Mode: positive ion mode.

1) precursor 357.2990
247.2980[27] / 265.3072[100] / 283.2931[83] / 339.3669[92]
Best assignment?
Ion formula C21H41O4+; adduct and structure open. A better scan would help confirm this. Some main peaks are unassigned, so the spectrum may be mixed. Observed at 24.8 min.

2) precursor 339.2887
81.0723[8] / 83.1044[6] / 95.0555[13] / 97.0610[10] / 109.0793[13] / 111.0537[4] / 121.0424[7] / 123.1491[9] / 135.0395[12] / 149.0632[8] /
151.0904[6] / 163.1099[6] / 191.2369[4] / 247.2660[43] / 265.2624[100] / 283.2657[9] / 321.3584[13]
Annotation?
Ion formula C21H39O3+; adduct and structure open. A better scan would help confirm this. Some main peaks are unassigned, so the spectrum may be mixed. Observed at 24.8 min.

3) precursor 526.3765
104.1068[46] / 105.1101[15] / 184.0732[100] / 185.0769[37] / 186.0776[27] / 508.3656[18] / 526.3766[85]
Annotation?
Ion formula C26H55NO7P+; adduct and structure open. Likely class: Glycerophospholipids. What was isolated is the M+2 isotope of that ion. Estimated probability 0.94. Observed at 24.8 min.

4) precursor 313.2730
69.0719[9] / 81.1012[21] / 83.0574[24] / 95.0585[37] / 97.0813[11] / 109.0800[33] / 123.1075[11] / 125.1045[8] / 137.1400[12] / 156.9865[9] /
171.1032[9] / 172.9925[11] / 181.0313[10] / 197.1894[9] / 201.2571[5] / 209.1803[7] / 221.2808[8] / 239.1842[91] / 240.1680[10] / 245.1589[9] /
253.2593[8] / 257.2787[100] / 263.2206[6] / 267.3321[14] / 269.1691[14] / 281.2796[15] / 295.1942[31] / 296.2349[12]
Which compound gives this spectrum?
Ion formula C19H37O3+; adduct and structure open. A better scan would help confirm this. Some main peaks are unassigned, so the spectrum may be mixed. Observed at 25.0 min.

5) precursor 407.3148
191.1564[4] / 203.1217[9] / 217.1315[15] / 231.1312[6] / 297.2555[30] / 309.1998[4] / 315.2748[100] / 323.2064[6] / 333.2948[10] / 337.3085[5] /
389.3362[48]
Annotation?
Ion formula C25H43O4+; adduct and structure open. A better scan would help confirm this. Some main peaks are unassigned, so the spectrum may be mixed. Observed at 25.0 min.

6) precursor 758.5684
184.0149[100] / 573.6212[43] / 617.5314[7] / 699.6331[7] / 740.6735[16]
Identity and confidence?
A weak lead: PC 34:2, C42H80NO8P, [M+H]+. Estimated probability 0.68. Observed at 25.1 min.
Assigned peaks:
184.0149 = C7H7NO3P+

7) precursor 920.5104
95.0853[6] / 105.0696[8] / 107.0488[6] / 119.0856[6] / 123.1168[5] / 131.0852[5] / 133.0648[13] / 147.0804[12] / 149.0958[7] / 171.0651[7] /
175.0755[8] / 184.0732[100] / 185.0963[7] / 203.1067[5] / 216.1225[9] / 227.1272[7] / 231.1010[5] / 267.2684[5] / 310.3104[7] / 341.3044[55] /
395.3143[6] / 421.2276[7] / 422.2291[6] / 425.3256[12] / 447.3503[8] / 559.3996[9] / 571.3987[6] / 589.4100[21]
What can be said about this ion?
Small ions: 131.0852 C10H11+, 123.1168 C9H15+, 119.0856 C9H11+, 105.0696 C8H9+, 95.0853 C7H11+. No confident formula. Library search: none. Observed at 25.1 min.

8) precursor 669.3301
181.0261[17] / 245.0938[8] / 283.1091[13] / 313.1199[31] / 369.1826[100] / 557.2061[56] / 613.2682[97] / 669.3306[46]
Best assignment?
Losses from the precursor: C4H8 to 613.2682. Tentative formulas, best first: C41H46N2NaO5+ 0.12. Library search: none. Observed at 25.1 min.

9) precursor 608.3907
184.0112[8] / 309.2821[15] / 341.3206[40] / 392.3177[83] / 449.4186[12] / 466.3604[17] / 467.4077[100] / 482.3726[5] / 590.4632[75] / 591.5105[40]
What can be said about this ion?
Tentative composition C30H59NO9P+. Observed at 25.2 min.
Assigned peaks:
392.3177 = C24H42NO3+
467.4077 = C29H55O4+

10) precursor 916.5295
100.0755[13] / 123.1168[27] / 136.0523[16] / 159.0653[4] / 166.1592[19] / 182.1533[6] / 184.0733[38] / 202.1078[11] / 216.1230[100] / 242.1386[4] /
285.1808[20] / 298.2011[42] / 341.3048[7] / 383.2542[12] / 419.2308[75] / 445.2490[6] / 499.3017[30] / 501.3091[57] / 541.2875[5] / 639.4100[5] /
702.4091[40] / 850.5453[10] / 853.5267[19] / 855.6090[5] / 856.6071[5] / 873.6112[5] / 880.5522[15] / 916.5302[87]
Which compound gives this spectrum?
Losses from the precursor: HCl to 880.5522. Small ions: 166.1592 C11H20N+, 123.1168 C9H15+. No confident formula. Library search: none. Observed at 25.2 min.

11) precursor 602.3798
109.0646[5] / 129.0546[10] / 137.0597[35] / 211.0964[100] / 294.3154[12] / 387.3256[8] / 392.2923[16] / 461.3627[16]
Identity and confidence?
Likely the lipid PE 26:3 (C31H56NO8P, [M+H]+). Estimated probability 0.88. Observed at 25.3 min.
Assigned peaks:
109.0646 = C7H9O+
129.0546 = C6H9O3+
137.0597 = C8H9O2+
211.0964 = C11H15O4+
294.3154 = C20H40N+
387.3256 = C26H43O2+
392.2923 = C20H43NO4P+
461.3627 = C29H49O4+

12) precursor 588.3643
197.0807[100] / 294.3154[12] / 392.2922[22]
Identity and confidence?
Tentative formulas, best first: C30H55NO8P+ 0.45. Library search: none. Observed at 25.4 min.

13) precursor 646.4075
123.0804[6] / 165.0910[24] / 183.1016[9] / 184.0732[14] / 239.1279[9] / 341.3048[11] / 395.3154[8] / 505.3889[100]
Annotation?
Tentative composition C33H61NO9P+. Estimated probability 0.77. Observed at 25.4 min.
Assigned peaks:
123.0804 = C8H11O+
165.0910 = C10H13O2+
183.1016 = C10H15O3+
184.0732 = C5H15NO4P+
239.1279 = C13H19O4+
341.3048 = C21H41O3+
395.3154 = C24H43O4+
505.3889 = C31H53O5+

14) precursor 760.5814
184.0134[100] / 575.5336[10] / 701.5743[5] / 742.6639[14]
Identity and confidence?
Tentative composition C42H83NO8P+. Estimated probability 0.74. Observed at 25.5 min.

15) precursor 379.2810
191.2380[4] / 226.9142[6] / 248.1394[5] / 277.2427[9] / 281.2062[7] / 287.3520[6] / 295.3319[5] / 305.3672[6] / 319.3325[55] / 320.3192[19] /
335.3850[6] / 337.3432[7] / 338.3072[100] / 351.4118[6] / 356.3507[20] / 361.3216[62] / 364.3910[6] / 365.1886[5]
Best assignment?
Ion formula C21H40NaO4+; adduct and structure open. Another ion of the same compound would help confirm this. Some main peaks are unassigned, so the spectrum may be mixed. Observed at 25.7 min.

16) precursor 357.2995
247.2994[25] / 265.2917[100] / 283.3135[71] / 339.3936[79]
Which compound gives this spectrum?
Ion formula C21H41O4+; adduct and structure open. A better scan would help confirm this. Some main peaks are unassigned, so the spectrum may be mixed. Observed at 25.7 min.

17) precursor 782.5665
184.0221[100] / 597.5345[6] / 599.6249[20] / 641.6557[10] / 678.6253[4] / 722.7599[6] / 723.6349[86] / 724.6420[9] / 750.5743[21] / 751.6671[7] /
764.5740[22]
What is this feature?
Tentative composition C44H81NO8P+. Observed at 25.7 min.

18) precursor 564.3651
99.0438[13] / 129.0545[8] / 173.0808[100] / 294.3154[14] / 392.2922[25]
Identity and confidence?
Tentative composition C28H55NO8P+. Observed at 25.8 min.
Assigned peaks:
99.0438 = C5H7O2+
129.0545 = C6H9O3+
173.0808 = C8H13O4+
294.3154 = C20H40N+
392.2922 = C20H43NO4P+

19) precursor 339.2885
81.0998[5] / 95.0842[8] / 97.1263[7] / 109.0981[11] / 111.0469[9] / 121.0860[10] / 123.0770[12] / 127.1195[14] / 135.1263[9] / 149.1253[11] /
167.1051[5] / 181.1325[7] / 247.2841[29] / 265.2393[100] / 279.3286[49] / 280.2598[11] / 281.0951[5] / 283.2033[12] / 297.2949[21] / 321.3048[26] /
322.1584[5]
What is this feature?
Ion formula C21H39O3+; adduct and structure open. A better scan would help confirm this. Some main peaks are unassigned, so the spectrum may be mixed. Observed at 25.9 min.

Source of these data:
Species: Papio anubis
Instrument: LTQ Orbitrap Velos (Thermo Scientific)
Material: fetal cardiac tissue
Data set: MetaboLights MTBLS426 - GNPS Sexual dimorphism in the fetal cardiac response to maternal nutrient restriction.
Accession: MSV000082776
